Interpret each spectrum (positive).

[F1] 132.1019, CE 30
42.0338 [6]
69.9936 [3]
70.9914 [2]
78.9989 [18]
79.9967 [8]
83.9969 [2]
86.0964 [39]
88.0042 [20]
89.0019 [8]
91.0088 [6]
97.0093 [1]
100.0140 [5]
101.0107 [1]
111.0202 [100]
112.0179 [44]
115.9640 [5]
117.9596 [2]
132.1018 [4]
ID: The ion is C6H14NO2+. Much of the strong signal is not assigned to this ion. The spectrum may be mixed. RT = 5.8 min

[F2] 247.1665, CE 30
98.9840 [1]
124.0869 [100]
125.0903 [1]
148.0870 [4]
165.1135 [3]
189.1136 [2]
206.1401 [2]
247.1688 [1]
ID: Tentative composition C12H19N6+. (p = 0.74). RT = 5.8 min.
Peak formulas, by exact mass: 247.1688: C12H19N6+ precursor; 124.0869: C6H10N3+

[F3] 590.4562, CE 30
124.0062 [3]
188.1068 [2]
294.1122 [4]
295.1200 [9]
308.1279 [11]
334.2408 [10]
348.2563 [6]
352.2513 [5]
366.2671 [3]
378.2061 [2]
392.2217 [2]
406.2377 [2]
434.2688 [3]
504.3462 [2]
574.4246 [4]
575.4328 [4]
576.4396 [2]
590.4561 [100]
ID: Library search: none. Formula: undetermined. RT = 5.8 min

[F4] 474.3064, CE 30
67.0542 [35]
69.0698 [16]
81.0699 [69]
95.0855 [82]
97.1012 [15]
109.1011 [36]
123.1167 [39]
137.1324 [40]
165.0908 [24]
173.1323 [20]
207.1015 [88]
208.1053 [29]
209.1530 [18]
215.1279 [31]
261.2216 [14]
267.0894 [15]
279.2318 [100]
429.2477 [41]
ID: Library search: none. Formula candidates: C24H44NO8+ (89% of fragment height). If C24H44NO8+: fragments: 429.2477 C22H37O8+, 279.2318 C18H31O2+, 261.2216 C18H29O+, 215.1279 C11H19O4+, 209.1530 C13H21O2+, 207.1015 C12H15O3+, 173.1323 C13H17+, 165.0908 C10H13O2+, 137.1324 C10H17+, 123.1167 C9H15+, 109.1011 C8H13+, 97.1012 C7H13+, 95.0855 C7H11+, 81.0699 C6H9+, 69.0698 C5H9+, 67.0542 C5H7+. Mass differences fit C2H7N to 429.2477. RT = 5.8 min

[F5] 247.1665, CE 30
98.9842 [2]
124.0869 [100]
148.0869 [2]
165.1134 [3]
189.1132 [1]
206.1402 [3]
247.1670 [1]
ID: Tentative composition C12H19N6+. (p = 0.74). RT = 5.7 min.
Peak formulas, by exact mass: 247.1670: C12H19N6+ precursor; 124.0869: C6H10N3+

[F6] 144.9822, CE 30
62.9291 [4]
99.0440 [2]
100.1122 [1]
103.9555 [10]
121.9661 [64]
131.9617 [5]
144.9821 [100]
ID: Likely inorganic or metal-containing ion. (p = 0.80). RT = 5.7 min

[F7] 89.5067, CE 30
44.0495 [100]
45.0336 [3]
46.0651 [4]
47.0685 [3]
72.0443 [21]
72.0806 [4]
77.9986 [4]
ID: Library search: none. Formula: undetermined. The spectrum may be mixed. RT = 5.8 min

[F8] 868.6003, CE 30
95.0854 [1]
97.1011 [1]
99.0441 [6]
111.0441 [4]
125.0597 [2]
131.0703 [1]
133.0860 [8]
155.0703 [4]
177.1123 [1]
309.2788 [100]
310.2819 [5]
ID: Ion C44H86NO15+, likely [M+NH4]+ of C44H82O15; structure open. (p = 0.73). RT = 5.7 min.
Structure candidates for C44H82O15 [M+NH4]+, most likely first: CCCCCCCCC=CCCCCCCCC(=O)OCCOCCOCCOCCOCCOCCOCCOCCOCCOCCOC(=O)CCCCC(=O)O (in silico): 0.17; something else: 0.83
Peak formulas, by exact mass: 309.2788: C20H37O2+; 155.0703: C8H11O3+; 133.0860: C6H13O3+; 99.0441: C5H7O2+

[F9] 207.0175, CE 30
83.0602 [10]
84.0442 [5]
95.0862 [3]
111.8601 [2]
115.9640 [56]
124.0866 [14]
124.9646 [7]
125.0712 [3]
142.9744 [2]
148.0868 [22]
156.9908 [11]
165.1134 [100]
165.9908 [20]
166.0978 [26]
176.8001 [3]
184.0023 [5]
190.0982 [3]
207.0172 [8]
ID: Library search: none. Formula: undetermined. Low-mass fragments fit 83.0602 C4H7N2+. RT = 5.7 min

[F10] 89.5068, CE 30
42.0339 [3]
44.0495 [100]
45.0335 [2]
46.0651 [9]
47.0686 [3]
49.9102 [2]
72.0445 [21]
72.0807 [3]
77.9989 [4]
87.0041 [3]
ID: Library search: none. Formula: undetermined. The spectrum may be mixed. RT = 5.7 min

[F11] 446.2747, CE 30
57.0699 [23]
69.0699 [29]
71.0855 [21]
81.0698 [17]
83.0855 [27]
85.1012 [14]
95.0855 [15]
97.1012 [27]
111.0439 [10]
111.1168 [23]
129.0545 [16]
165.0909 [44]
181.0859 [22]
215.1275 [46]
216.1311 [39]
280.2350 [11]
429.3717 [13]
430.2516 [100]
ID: Tentative composition C22H40NO8+. This ion alone may not settle the call. (p = 0.80). RT = 5.8 min.
Peak formulas, by exact mass: 215.1275: C11H19O4+; 181.0859: C10H13O3+; 165.0909: C10H13O2+; 129.0545: C6H9O3+; 111.1168: C8H15+; 111.0439: C6H7O2+; 97.1012: C7H13+; 95.0855: C7H11+; 85.1012: C6H13+; 83.0855: C6H11+; 81.0698: C6H9+; 71.0855: C5H11+; 69.0699: C5H9+; 57.0699: C4H9+

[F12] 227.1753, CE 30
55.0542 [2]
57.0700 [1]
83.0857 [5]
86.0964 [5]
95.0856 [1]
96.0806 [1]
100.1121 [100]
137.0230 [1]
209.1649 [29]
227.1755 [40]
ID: [M+H]+ of C12H22N2O2; best candidate, uncertain: 1,8-diazacyclotetradecane-2,7-dione, O=C1CCCCC(=O)NCCCCCCN1. (p = 0.53). RT = 5.7 min.
Structure candidates for C12H22N2O2 [M+H]+, most likely first: 1,8-diazacyclotetradecane-2,7-dione, O=C1CCCCC(=O)NCCCCCCN1: 0.53; something else: 0.47
Peak formulas, by exact mass: 227.1755: C12H23N2O2+ precursor; 209.1649: C12H21N2O+; 100.1121: C6H14N+; 86.0964: C5H12N+; 83.0857: C6H11+

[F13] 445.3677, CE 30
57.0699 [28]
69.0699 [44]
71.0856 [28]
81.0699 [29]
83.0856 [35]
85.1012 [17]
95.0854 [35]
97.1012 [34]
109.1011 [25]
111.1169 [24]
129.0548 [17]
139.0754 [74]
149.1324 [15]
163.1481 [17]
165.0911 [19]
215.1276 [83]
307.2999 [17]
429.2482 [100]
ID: The ion is C29H49O3+. (p = 0.98). RT = 5.8 min.
Structure candidates for C29H48O3 [M+H]+, most likely first: CC(=CC(=O)c1c(C)c(O)c(C)c(C)c1O)CCCC(C)CCCC(C)CCCC(C)C: 0.06; CC(=CCC1=C(C)C(=O)C2(C)OC2(C)C1=O)CCCC(C)CCCC(C)CCCC(C)C: 0.03; Cc1c(C)c2c(c(C=O)c1O)CCC(C)(CCCC(C)CCCC(C)CCCC(C)C)O2: 0.03; Cc1cc2c(c(C)c1O)C(=O)CC(C)(CCCC(C)CCCC(C)CCCCC(C)C)O2 (in silico): 0.03; something else: 0.85
Peak formulas, by exact mass: 307.2999: C21H39O+; 165.0911: C10H13O2+; 163.1481: C12H19+; 149.1324: C11H17+; 139.0754: C8H11O2+; 129.0548: C6H9O3+; 111.1169: C8H15+; 109.1011: C8H13+; 97.1012: C7H13+; 95.0854: C7H11+; 85.1012: C6H13+; 83.0856: C6H11+; 81.0699: C6H9+; 71.0856: C5H11+; 69.0699: C5H9+; 57.0699: C4H9+

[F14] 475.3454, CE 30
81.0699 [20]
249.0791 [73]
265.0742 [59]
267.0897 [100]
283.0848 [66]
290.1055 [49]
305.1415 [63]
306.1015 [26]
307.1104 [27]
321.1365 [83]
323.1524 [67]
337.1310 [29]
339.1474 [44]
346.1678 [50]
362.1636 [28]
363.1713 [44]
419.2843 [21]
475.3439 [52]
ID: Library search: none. Formula: undetermined. Low-mass fragments fit 81.0699 C6H9+. RT = 5.8 min

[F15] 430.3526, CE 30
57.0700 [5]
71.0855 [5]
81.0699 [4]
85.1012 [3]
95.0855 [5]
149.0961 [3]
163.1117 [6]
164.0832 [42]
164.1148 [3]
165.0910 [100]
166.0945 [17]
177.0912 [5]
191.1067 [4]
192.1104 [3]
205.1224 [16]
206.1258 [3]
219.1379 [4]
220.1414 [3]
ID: Tentative composition C24H48NO5+. This spectrum alone may not be enough to confirm it. (p = 0.58) The spectrum may be mixed. RT = 5.7 min.
Peak formulas, by exact mass: 205.1224: C13H17O2+; 191.1067: C12H15O2+; 177.0912: C11H13O2+; 165.0910: C10H13O2+; 164.0832: C10H12O2+•; 163.1117: C11H15O+; 95.0855: C7H11+; 71.0855: C5H11+; 57.0700: C4H9+

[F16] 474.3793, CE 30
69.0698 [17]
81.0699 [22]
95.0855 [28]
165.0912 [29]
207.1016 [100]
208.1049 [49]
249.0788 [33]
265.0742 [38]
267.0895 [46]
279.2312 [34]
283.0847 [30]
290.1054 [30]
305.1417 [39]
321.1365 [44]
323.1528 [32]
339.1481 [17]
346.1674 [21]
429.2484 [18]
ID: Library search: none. Formula: undetermined. Low-mass fragments fit 165.0912 C10H13O2+, 95.0855 C7H11+, 81.0699 C6H9+, 69.0698 C5H9+. The spectrum may be mixed. RT = 5.8 min

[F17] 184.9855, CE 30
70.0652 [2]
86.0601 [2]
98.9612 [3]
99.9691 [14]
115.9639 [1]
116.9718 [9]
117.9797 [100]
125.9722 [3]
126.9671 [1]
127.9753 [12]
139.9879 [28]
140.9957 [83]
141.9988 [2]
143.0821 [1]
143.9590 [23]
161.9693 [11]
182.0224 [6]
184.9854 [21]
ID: Likely inorganic or metal-containing ion. (p = 0.80). RT = 5.8 min

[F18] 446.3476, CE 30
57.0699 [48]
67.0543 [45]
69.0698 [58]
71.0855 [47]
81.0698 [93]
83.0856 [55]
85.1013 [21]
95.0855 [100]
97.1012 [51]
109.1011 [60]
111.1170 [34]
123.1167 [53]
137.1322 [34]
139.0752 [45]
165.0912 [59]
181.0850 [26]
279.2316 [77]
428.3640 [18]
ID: Tentative composition C24H48NO6+. This spectrum alone may not be enough to confirm it. (p = 0.77). RT = 5.7 min.
Peak formulas, by exact mass: 181.0850: C10H13O3+; 165.0912: C10H13O2+; 139.0752: C8H11O2+; 137.1322: C10H17+; 123.1167: C9H15+; 111.1170: C8H15+; 109.1011: C8H13+; 97.1012: C7H13+; 95.0855: C7H11+; 85.1013: C6H13+; 83.0856: C6H11+; 81.0698: C6H9+; 71.0855: C5H11+; 69.0698: C5H9+; 67.0543: C5H7+; 57.0699: C4H9+

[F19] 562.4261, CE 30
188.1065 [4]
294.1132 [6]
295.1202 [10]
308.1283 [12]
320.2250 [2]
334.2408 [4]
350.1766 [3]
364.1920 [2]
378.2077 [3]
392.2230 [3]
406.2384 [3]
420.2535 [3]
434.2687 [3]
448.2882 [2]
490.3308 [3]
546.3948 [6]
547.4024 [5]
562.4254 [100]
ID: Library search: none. Formula: undetermined. RT = 5.7 min

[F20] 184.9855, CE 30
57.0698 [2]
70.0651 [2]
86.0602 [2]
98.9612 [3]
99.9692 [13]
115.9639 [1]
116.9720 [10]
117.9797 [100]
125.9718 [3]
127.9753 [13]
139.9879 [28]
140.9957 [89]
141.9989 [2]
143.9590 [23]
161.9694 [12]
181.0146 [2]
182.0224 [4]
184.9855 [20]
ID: Likely inorganic or metal-containing ion. (p = 0.80). RT = 5.7 min

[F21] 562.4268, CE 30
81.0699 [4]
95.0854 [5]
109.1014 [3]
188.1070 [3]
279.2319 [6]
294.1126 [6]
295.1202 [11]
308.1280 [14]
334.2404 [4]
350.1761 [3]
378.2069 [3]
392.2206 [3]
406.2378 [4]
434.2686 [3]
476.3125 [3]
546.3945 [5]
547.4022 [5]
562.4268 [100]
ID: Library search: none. Formula candidates: C37H56NO3+ (71% of fragment height). Low-mass fragments fit 109.1014 C8H13+, 95.0854 C7H11+, 81.0699 C6H9+. RT = 5.8 min

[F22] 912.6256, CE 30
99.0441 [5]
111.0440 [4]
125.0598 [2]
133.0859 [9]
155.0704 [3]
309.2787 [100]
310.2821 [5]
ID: Ion C46H90NO16+, likely [M+NH4]+ of C46H86O16; structure open. (p = 0.81). RT = 5.7 min.
Structure candidates for C46H86O16 [M+NH4]+, most likely first: CCCCCCCCC=CCCCCCCCC(=O)OCCOCCOCCOCCOCCOCCOCCOCCOCCOCCOCCOC(=O)CCCCC(=O)O (in silico): 0.16; something else: 0.84
Peak formulas, by exact mass: 309.2787: C20H37O2+; 133.0859: C6H13O3+; 99.0441: C5H7O2+

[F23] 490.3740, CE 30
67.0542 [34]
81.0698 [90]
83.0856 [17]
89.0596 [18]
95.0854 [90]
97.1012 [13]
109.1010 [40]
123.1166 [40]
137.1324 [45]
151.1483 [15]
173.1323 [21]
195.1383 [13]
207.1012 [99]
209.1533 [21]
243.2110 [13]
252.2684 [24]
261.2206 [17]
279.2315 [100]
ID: Tentative composition C26H52NO7+. This spectrum alone may not be enough to confirm it. (p = 0.84). RT = 5.8 min.
Peak formulas, by exact mass: 261.2206: C18H29O+; 252.2684: C17H34N+; 243.2110: C18H27+; 209.1533: C13H21O2+; 207.1012: C12H15O3+; 195.1383: C12H19O2+; 173.1323: C13H17+; 151.1483: C11H19+; 137.1324: C10H17+; 123.1166: C9H15+; 109.1010: C8H13+; 97.1012: C7H13+; 95.0854: C7H11+; 83.0856: C6H11+; 81.0698: C6H9+; 67.0542: C5H7+

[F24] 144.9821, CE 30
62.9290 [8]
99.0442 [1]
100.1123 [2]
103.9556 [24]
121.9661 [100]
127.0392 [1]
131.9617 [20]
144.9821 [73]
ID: Likely inorganic or metal-containing ion. (p = 0.80). RT = 5.8 min

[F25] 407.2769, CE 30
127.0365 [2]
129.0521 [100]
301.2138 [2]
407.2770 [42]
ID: Ion C22H40NaO5+, likely [M+Na]+ of C22H40O5; structure open. (p = 0.74). RT = 5.7 min.
Peak formulas, by exact mass: 407.2770: C22H40NaO5+ precursor; 129.0521: C4H10NaO3+

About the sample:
Organism: Lacticaseibacillus casei
MS platform: Thermo Orbitrap Exploris 120
Medium: MRS
Material: bacterial cells
Genotype: wild type
Method: positive ion mode, reversed phase
Dose: 1.5 mM
Treatment: hydrogen peroxide oxidative stress
Time: 2 hours
Title: Study on the metabolic pathways of evolutionary Lacticaseibacillus casei and wild-type Lacticaseibacillus casei under oxidative stress
Repository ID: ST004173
